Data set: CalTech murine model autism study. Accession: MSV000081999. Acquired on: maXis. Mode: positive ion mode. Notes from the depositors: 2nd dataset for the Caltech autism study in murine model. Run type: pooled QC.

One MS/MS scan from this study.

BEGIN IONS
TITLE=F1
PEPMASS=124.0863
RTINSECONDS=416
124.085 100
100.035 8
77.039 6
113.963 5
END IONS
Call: Tentative composition C6H10N3+.
